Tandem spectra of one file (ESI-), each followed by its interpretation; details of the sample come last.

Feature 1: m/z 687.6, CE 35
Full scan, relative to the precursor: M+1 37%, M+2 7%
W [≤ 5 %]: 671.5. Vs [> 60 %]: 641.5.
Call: Reads as inorganic or metal-containing ion. This scan alone may not settle the call. Confidence 0.78. Retention time: 54.9 min.

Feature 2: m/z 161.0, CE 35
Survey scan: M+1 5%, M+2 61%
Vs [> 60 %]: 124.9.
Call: Tentative composition C6H3Cl2O-. Possibly formed in the source. Retention time: 55.0 min.

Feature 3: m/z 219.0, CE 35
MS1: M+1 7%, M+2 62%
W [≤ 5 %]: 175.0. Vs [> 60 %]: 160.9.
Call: Composition C8H5Cl2O3-; not identified further. Retention time: 55.0 min.

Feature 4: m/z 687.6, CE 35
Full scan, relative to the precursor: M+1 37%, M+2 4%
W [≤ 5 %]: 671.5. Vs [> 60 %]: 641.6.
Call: Reads as inorganic or metal-containing ion. This scan alone may not settle the call. Confidence 0.78. Retention time: 55.0 min.

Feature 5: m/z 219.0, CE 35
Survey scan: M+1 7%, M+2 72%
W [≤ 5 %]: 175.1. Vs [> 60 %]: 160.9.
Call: Tentative composition C8H5Cl2O3-. Retention time: 55.0 min.

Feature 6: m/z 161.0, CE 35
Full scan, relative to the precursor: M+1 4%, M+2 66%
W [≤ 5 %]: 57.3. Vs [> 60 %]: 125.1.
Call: Tentative composition C6H3Cl2O-. Possibly formed in the source. Retention time: 55.0 min.

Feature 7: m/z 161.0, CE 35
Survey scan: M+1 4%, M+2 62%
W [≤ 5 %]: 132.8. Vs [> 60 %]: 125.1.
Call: Tentative composition C6H3Cl2O-. Possibly formed in the source. Retention time: 55.0 min.

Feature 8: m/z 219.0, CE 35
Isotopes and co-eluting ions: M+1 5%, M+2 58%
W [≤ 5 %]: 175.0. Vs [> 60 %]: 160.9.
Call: Tentative composition C8H5Cl2O3-. This scan alone may not settle the call. Retention time: 55.0 min.

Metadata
Listed for the study as a whole: Jatropha curcas, blank sample
Acquired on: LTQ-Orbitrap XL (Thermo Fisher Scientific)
Sample metadata: isolate: KDRI2022_SE15_JC0004; dev stage: stage 4; tissue: fruit; organism: Jatropha curcas
Title: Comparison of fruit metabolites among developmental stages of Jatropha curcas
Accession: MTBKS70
